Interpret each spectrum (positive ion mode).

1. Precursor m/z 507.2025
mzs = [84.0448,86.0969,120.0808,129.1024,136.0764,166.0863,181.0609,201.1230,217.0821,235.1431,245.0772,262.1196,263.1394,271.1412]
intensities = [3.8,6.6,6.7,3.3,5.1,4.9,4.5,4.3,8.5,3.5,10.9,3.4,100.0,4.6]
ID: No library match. Formula: undetermined. Fragments with one fitting formula: 136.0764 C8H10NO+, 120.0808 C8H10N+, 86.0969 C5H12N+. RT = 132 s

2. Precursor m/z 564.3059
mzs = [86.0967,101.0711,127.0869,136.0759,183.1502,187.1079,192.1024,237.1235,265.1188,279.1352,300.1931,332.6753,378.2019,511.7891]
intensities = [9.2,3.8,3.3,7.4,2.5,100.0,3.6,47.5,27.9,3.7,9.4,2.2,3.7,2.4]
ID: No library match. Formula: undetermined. Fragments with one fitting formula: 136.0759 C8H10NO+, 86.0967 C5H12N+. RT = 135 s

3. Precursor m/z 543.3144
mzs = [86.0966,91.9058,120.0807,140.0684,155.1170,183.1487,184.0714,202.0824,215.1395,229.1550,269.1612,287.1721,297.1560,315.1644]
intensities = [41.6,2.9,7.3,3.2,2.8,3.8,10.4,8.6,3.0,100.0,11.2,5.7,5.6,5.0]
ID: Likely formula C24H42N6O8 ([M+H]+, ion C24H43N6O8+). RT = 153 s.
Assigned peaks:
86.0966 C5H12N+
120.0807 C8H10N+
184.0714 C7H10N3O3+
202.0824 C7H12N3O4+
229.1550 C11H21N2O3+
269.1612 C12H21N4O3+
287.1721 C12H23N4O4+
297.1560 C13H21N4O4+

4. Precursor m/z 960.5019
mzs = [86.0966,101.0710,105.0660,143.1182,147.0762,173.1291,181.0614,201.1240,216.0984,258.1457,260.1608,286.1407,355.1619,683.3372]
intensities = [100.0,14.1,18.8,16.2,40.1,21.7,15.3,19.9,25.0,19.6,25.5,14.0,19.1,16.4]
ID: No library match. Formula: undetermined. Fragments with one fitting formula: 173.1291 C8H17N2O2+, 147.0762 C5H11N2O3+, 143.1182 C7H15N2O+, 105.0660 C3H9N2O2+, 101.0710 C4H9N2O+, 86.0966 C5H12N+. Often a marker: 86.0966 (leucine or isoleucine immonium); isomers are possible. RT = 157 s

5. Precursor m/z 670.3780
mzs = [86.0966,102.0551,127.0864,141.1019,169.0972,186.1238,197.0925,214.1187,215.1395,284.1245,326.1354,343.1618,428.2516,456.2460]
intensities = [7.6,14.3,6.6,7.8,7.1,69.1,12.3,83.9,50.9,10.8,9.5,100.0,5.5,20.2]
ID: Ion formula probably C30H52N7O10+. Another ion of the same compound would help confirm this. RT = 158 s.
Assigned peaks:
86.0966 C5H12N+
102.0551 C4H8NO2+
127.0864 C6H11N2O+
141.1019 C7H13N2O+
169.0972 C8H13N2O2+
186.1238 C8H16N3O2+
197.0925 C9H13N2O3+
214.1187 C9H16N3O3+
215.1395 C10H19N2O3+
284.1245 C12H18N3O5+
343.1618 C14H23N4O6+
428.2516 C19H34N5O6+
456.2460 C20H34N5O7+

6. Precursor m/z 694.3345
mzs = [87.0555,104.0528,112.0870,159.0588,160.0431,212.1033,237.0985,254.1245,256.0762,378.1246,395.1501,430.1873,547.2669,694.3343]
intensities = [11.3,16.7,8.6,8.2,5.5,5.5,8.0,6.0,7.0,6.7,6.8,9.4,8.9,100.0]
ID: Likely formula C30H47N9O8S ([M+H]+, ion C30H48N9O8S+). Class: Carboxylic acids and derivatives. RT = 165 s.
Possible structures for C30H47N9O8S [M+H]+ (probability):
CSCCC(NC=O)C(=O)NC(CC(N)=O)C(=O)NC(CCCNC(=N)N)C(=O)NC(C(=O)NC(Cc1ccccc1)C(=O)O)C(C)C (in silico): 0.20
none of these: 0.80
Assigned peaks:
87.0555 C3H7N2O+
104.0528 C4H10NS+
112.0870 C5H10N3+
159.0588 C6H11N2OS+
160.0431 C6H10NO2S+
237.0985 C10H13N4O3+
694.3343 precursor

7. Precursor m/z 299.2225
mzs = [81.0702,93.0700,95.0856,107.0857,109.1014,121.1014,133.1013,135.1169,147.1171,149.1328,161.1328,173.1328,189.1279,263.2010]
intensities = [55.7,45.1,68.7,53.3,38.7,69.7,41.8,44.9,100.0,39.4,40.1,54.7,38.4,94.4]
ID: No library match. Formula: undetermined. Neutral losses: 2 H2O to 263.2010. Fragments with one fitting formula: 149.1328 C11H17+, 135.1169 C10H15+, 121.1014 C9H13+, 109.1014 C8H13+, 107.0857 C8H11+, 95.0856 C7H11+, 93.0700 C7H9+, 81.0702 C6H9+. RT = 187 s

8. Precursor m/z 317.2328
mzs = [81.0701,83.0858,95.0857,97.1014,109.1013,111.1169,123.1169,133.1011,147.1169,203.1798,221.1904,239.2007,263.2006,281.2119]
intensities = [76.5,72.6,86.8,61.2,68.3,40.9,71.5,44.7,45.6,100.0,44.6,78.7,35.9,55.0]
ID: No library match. Formula: undetermined. Neutral losses: 2 H2O to 281.2119, 3 H2O to 263.2006. Fragments with one fitting formula: 123.1169 C9H15+, 111.1169 C8H15+, 109.1013 C8H13+, 97.1014 C7H13+, 95.0857 C7H11+, 83.0858 C6H11+, 81.0701 C6H9+. RT = 237 s

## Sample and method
Sample origin: Bacillus subtilis
MS platform: Q Exactive
Preparation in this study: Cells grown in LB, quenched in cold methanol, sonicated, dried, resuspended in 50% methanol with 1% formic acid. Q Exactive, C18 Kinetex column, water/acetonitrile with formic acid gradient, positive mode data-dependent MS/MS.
Study: Bacillus-Fungus interaction IV
Accession: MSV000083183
